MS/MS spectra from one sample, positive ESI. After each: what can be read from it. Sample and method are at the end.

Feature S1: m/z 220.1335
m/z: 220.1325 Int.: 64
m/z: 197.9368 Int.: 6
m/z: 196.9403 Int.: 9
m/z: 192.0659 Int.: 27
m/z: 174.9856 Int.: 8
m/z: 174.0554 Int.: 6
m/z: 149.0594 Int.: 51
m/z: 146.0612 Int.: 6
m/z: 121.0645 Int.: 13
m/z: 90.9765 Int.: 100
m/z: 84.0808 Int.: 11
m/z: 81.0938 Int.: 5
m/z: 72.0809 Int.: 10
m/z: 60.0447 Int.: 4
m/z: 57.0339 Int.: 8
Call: Tentative composition C13H18NO2+. Another ion of the same compound would help confirm this. Elutes at 0.8 min.

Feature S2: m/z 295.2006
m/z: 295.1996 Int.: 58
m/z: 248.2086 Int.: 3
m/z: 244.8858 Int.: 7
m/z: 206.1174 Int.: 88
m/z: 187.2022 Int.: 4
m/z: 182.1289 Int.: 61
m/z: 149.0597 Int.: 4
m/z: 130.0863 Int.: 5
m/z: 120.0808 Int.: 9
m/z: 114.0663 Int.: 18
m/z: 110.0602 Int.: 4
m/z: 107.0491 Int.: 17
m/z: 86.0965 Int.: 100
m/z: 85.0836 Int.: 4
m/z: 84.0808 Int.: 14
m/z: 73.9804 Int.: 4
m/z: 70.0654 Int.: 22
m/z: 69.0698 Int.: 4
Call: Low-mass fragments fit 120.0808 C8H10N+, 107.0491 C7H7O+, 86.0965 C5H12N+, 84.0808 C5H10N+, 70.0654 C4H8N+. Elutes at 0.9 min.

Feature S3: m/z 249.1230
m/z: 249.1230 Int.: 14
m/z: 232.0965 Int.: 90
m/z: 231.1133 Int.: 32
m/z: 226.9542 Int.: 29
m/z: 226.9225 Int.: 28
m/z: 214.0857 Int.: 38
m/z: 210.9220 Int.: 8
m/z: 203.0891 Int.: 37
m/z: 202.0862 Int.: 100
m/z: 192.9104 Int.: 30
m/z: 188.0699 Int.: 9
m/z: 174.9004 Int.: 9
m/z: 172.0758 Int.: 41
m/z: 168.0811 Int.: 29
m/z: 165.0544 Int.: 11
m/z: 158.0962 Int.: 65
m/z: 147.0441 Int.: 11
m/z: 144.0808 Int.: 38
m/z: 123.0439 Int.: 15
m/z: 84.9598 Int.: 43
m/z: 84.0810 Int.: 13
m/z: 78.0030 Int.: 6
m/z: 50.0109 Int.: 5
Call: Tentative composition C13H17N2O3+. This scan alone may not settle the call. Elutes at 1.1 min.
Peak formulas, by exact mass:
- 249.1230 = C13H17N2O3+ precursor
- 232.0965 = C13H14NO3+ (NH3 lost)
- 231.1133 = C13H15N2O2+ (H2O lost)
- 214.0857 = C13H12NO2+ (H2O + NH3 lost)
- 202.0862 = C12H12NO2+ (CH5NO lost)
- 188.0699 = C11H10NO2+ (C2H7NO lost)
- 172.0758 = C11H10NO+ (C2H7NO2 lost)
- 168.0811 = C12H10N+ (CH7NO3 lost)
- 165.0544 = C9H9O3+ (C4H8N2 lost)
- 158.0962 = C11H12N+ (C2H5NO3 lost)
- 147.0441 = C9H7O2+
- 144.0808 = C10H10N+
- 123.0439 = C7H7O2+
- 84.0810 = C5H10N+

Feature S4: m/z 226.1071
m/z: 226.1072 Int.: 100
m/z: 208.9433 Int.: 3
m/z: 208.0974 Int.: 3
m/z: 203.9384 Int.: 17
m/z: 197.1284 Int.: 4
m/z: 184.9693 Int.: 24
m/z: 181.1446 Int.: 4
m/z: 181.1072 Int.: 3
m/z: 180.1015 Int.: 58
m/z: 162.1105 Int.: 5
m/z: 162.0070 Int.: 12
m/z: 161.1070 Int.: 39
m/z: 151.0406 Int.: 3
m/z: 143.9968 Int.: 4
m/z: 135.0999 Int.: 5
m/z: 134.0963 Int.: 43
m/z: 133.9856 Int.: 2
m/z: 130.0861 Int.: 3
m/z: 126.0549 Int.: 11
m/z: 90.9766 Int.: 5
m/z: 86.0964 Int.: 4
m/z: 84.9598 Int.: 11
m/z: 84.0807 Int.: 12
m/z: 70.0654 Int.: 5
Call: Ion C11H16NO4+, likely [M+H]+ of C11H15NO4; structure open. This scan alone may not settle the call. Elutes at 1.1 min.
Peak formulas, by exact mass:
- 226.1072 = C11H16NO4+ precursor
- 208.0974 = C11H14NO3+ (H2O lost)
- 180.1015 = C10H14NO2+ (CH2O2 lost)
- 134.0963 = C9H12N+ (C2H4O4 lost)
- 130.0861 = C6H12NO2+ (C5H4O2 lost)
- 126.0549 = C6H8NO2+
- 86.0964 = C5H12N+
- 84.0807 = C5H10N+
- 70.0654 = C4H8N+

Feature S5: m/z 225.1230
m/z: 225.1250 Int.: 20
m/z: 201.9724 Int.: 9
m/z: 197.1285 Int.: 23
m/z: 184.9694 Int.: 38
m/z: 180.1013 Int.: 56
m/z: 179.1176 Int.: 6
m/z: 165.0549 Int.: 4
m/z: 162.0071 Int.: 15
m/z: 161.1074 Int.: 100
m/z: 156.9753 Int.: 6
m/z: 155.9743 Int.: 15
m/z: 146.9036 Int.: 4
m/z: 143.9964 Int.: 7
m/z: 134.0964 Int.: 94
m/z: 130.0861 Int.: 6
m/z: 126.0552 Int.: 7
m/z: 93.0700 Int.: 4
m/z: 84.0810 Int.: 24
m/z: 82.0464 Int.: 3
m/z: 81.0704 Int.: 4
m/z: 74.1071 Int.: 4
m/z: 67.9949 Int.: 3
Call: Ion C11H17N2O3+, likely [M+H]+ of C11H16N2O3; structure open. Elutes at 1.1 min.
Peak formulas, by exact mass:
- 225.1250 = C11H17N2O3+ precursor
- 197.1285 = C10H17N2O2+ (CO lost)
- 180.1013 = C10H14NO2+ (CH3NO lost)
- 179.1176 = C10H15N2O+ (CH2O2 lost)
- 165.0549 = C9H9O3+ (C2H8N2 lost)
- 161.1074 = C10H13N2+ (CH2O2 + H2O lost)
- 134.0964 = C9H12N+ (C2H5NO3 lost)
- 130.0861 = C6H12NO2+ (C5H5NO lost)
- 126.0552 = C6H8NO2+ (C5H9NO lost)
- 84.0810 = C5H10N+
Structure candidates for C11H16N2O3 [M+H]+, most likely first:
- 2-amino-6-(2-formylpyrrol-1-yl)hexanoic acid, NC(CCCCn1cccc1C=O)C(=O)O: 52%
- not listed: 48%

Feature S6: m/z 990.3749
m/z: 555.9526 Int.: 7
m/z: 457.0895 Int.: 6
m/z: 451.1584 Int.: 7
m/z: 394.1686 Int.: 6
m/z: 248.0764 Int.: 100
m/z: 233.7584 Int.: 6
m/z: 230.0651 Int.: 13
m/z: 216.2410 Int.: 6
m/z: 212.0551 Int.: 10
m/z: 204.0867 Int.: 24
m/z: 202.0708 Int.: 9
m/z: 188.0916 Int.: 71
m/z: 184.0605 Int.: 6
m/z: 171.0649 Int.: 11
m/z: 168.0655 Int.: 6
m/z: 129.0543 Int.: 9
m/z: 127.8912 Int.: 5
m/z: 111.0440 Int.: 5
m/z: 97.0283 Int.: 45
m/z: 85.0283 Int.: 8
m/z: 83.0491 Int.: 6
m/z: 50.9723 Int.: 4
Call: Low-mass fragments fit 168.0655 C8H10NO3+, 85.0283 C4H5O2+, 83.0491 C5H7O+. Elutes at 1.3 min.

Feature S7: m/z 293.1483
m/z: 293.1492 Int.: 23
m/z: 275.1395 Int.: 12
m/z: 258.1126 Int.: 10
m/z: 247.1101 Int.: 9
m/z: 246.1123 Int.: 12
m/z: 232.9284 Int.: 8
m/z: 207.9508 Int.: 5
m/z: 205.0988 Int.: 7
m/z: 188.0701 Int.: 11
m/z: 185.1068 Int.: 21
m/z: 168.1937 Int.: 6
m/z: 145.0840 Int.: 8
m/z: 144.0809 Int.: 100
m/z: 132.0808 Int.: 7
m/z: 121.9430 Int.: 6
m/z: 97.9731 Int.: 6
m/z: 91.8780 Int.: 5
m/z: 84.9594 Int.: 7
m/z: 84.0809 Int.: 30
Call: Ion C15H21N2O4+, likely [M+H]+ of C15H20N2O4; structure open. Elutes at 1.4 min.
Peak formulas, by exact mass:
- 293.1492 = C15H21N2O4+ precursor
- 275.1395 = C15H19N2O3+ (H2O lost)
- 258.1126 = C15H16NO3+ (H2O + NH3 lost)
- 246.1123 = C14H16NO3+ (CH5NO lost)
- 188.0701 = C11H10NO2+
- 185.1068 = C12H13N2+
- 144.0809 = C10H10N+
- 132.0808 = C9H10N+
- 84.0809 = C5H10N+

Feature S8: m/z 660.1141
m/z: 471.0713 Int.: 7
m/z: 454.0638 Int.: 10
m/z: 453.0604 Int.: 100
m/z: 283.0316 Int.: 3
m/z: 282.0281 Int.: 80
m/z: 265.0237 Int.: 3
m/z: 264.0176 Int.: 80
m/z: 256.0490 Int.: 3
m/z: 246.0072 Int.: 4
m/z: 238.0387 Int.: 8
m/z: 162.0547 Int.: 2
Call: Ranked ion formulas (unconfirmed): C25H30N3O14S2+ 0.16. Elutes at 1.6 min.

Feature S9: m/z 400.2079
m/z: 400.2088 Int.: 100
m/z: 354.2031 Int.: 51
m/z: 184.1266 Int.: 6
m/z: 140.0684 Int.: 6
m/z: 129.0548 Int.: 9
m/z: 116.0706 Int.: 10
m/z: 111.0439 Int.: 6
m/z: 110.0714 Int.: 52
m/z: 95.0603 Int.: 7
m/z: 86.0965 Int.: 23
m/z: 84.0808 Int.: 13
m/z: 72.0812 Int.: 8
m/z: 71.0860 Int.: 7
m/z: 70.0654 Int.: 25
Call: Tentative composition C18H30N3O7+. Another ion of the same compound would help confirm this. Elutes at 2.0 min.
Peak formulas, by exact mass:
- 400.2088 = C18H30N3O7+ precursor
- 354.2031 = C17H28N3O5+ (CH2O2 lost)
- 129.0548 = C6H9O3+
- 116.0706 = C5H10NO2+
- 111.0439 = C6H7O2+
- 110.0714 = C5H8N3+
- 95.0603 = C5H7N2+
- 86.0965 = C5H12N+
- 84.0808 = C5H10N+
- 72.0812 = C4H10N+
- 71.0860 = C5H11+
- 70.0654 = C4H8N+

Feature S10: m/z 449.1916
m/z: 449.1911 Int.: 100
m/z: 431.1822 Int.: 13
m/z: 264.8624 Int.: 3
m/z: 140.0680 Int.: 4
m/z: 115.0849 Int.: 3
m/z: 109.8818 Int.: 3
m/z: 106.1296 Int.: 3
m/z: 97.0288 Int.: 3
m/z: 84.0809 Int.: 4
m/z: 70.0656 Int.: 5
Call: Precursor loses H2O to 431.1822. Low-mass fragments fit 97.0288 C5H5O2+, 84.0809 C5H10N+, 70.0656 C4H8N+. Elutes at 2.1 min.

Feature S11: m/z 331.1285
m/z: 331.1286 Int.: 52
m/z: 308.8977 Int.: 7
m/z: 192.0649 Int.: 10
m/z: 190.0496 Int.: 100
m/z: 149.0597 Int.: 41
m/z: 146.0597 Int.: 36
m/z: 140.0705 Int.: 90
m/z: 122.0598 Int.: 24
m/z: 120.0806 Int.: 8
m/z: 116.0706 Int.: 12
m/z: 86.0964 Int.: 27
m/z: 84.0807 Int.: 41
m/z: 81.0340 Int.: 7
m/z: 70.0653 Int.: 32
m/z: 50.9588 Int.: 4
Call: Tentative composition C17H19N2O5+. Another ion of the same compound would help confirm this. Elutes at 2.2 min.
Peak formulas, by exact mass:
- 331.1286 = C17H19N2O5+ precursor
- 192.0649 = C10H10NO3+
- 190.0496 = C10H8NO3+
- 149.0597 = C9H9O2+
- 146.0597 = C9H8NO+
- 140.0705 = C7H10NO2+
- 122.0598 = C7H8NO+
- 120.0806 = C8H10N+
- 116.0706 = C5H10NO2+
- 86.0964 = C5H12N+
- 84.0807 = C5H10N+
- 81.0340 = C5H5O+
- 70.0653 = C4H8N+

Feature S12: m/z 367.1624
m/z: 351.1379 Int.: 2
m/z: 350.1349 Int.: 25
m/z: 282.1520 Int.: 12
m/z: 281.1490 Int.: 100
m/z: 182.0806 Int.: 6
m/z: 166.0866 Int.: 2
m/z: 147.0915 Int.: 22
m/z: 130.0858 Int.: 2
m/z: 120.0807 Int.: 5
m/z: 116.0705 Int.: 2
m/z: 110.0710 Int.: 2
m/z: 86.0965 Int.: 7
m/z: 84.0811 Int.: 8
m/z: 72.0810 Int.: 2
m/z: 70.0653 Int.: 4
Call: Ranked ion formulas (unconfirmed): C19H24N2NaO4+ 0.62; C16H23N4O6+ 0.17; C16H28KN2O5+ 0.10. Top candidate: [M+Na]+ of C19H24N2O4. If C19H24N2NaO4+: fragment formulas: 350.1349 C19H21NNaO4+, 281.1490 C14H21N2O4+, 182.0806 C9H12NO3+, 147.0915 C9H11N2+, 120.0807 C8H10N+, 86.0965 C5H12N+, 84.0811 C5H10N+, 70.0653 C4H8N+. Precursor loses NH3 to 350.1349. Elutes at 2.3 min.

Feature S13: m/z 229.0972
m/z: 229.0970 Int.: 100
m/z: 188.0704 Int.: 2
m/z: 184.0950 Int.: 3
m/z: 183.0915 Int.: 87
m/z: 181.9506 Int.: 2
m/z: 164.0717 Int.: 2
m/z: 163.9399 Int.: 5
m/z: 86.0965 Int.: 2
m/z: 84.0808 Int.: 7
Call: Tentative composition C13H13N2O2+. Elutes at 2.3 min.
Peak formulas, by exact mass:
- 229.0970 = C13H13N2O2+ precursor
- 183.0915 = C12H11N2+ (CH2O2 lost)
Structure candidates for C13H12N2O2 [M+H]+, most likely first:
- CC1=NC(C(=O)O)Cc2c1[nH]c1ccccc21: 32%
- not listed: 68%

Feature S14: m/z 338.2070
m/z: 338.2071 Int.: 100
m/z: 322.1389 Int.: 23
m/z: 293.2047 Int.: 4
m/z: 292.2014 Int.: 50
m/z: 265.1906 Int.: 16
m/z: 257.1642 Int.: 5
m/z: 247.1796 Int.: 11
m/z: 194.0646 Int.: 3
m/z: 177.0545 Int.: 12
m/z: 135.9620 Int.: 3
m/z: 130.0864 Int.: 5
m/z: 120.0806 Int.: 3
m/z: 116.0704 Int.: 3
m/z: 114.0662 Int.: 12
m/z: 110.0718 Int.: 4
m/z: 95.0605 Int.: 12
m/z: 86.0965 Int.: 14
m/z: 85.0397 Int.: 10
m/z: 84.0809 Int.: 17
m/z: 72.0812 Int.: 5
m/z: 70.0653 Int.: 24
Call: Tentative composition C17H28N3O4+. Elutes at 2.3 min.
Peak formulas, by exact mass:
- 338.2071 = C17H28N3O4+ precursor
- 292.2014 = C16H26N3O2+ (CH2O2 lost)
- 265.1906 = C15H25N2O2+ (C2H3NO2 lost)
- 257.1642 = C16H21N2O+ (CH7NO3 lost)
- 247.1796 = C15H23N2O+ (C2H5NO3 lost)
- 177.0545 = C10H9O3+
- 130.0864 = C6H12NO2+
- 120.0806 = C8H10N+
- 114.0662 = C4H8N3O+
- 110.0718 = C5H8N3+
- 95.0605 = C5H7N2+
- 86.0965 = C5H12N+
- 85.0397 = C3H5N2O+
- 84.0809 = C5H10N+
- 72.0812 = C4H10N+
- 70.0653 = C4H8N+

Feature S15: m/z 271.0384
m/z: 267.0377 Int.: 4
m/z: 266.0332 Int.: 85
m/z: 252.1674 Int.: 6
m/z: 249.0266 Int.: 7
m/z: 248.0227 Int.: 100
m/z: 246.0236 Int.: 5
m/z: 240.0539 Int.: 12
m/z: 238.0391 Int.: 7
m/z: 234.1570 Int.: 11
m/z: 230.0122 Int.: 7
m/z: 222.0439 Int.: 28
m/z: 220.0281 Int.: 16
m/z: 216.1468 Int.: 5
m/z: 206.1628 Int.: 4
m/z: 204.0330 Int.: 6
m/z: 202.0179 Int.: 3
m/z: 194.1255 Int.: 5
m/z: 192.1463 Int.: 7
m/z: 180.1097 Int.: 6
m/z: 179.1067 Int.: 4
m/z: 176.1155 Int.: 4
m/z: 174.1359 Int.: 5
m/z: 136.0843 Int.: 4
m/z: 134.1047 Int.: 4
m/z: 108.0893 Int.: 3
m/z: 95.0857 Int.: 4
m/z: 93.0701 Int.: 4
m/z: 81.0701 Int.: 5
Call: Reads as metal adduct ion. Elutes at 2.3 min.

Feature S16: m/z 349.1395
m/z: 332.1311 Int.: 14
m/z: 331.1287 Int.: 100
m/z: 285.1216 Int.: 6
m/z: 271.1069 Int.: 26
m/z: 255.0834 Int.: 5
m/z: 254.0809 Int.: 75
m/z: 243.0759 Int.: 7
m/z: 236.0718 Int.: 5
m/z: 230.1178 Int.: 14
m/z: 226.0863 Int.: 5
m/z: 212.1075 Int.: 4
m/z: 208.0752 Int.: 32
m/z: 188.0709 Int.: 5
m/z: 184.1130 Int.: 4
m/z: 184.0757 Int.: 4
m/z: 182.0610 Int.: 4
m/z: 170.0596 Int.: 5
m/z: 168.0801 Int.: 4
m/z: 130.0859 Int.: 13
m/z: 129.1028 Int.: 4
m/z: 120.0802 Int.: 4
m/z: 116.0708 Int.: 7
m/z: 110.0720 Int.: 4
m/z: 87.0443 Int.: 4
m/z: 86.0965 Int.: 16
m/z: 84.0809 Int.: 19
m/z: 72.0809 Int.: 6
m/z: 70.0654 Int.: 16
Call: Ranked ion formulas (unconfirmed): C17H21N2O6+ 0.84. Top candidate: [M+H]+ of C17H20N2O6. If C17H21N2O6+: main product ions: 331.1287 C17H19N2O5+, 271.1069 C15H15N2O3+, 254.0809 C15H12NO3+, 243.0759 C13H11N2O3+, 236.0718 C15H10NO2+, 230.1178 C14H16NO2+, 226.0863 C14H12NO2+, 212.1075 C14H14NO+, 208.0752 C14H10NO+, 188.0709 C11H10NO2+, 170.0596 C11H8NO+, 130.0859 C6H12NO2+, 116.0708 C5H10NO2+, 86.0965 C5H12N+, 84.0809 C5H10N+, 72.0809 C4H10N+, 70.0654 C4H8N+. Precursor loses H2O to 331.1287. Elutes at 2.4 min.

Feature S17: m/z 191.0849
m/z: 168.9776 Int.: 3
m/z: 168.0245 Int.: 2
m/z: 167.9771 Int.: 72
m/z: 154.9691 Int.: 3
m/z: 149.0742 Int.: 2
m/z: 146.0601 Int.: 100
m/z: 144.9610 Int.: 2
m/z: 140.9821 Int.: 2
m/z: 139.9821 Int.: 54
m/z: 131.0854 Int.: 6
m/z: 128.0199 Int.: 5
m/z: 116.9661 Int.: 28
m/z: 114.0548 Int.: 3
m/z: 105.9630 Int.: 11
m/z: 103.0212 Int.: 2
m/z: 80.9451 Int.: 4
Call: Tentative composition C7H15N2O2S+. This spectrum alone may not be enough to confirm it. Some main peaks are unassigned, so the spectrum may be mixed. Elutes at 2.5 min.

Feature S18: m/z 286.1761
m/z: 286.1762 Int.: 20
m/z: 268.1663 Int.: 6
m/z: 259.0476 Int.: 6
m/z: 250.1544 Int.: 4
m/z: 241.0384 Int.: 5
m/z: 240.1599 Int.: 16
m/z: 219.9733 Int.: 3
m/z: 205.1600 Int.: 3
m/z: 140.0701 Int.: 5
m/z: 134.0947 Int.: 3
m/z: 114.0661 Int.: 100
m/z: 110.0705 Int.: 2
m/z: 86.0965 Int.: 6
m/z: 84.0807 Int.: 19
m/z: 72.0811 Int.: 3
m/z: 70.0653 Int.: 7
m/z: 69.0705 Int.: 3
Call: Tentative composition C13H24N3O4+. Another ion of the same compound would help confirm this. Elutes at 2.5 min.
Peak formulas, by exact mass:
- 286.1762 = C13H24N3O4+ precursor
- 268.1663 = C13H22N3O3+ (H2O lost)
- 140.0701 = C7H10NO2+
- 114.0661 = C4H8N3O+
- 86.0965 = C5H12N+
- 84.0807 = C5H10N+
- 70.0653 = C4H8N+

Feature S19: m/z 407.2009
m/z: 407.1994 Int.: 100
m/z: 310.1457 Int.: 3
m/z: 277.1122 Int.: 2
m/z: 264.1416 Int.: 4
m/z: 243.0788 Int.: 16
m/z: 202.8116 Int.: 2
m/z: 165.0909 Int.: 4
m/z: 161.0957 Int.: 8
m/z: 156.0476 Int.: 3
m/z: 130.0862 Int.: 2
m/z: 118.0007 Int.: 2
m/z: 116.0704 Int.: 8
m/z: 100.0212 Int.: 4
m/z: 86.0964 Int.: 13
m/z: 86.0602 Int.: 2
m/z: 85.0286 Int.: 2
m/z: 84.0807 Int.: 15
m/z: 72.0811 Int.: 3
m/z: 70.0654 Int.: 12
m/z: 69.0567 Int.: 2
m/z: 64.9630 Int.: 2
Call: Low-mass fragments fit 130.0862 C6H12NO2+, 116.0704 C5H10NO2+, 86.0964 C5H12N+, 86.0602 C4H8NO+, 85.0286 C4H5O2+, 84.0807 C5H10N+, 72.0811 C4H10N+, 70.0654 C4H8N+. Elutes at 2.6 min.

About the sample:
Species: Mus musculus
Acquired on: Q Exactive
Preparation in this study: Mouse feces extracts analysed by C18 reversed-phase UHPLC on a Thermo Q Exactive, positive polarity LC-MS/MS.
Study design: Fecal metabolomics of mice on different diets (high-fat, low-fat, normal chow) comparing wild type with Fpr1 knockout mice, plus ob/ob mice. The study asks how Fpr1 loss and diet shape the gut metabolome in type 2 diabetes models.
Material: feces
Genotype: Fpr1 knockout
Medium: normal chow diet
Dataset: SEED - Fpr1
MassIVE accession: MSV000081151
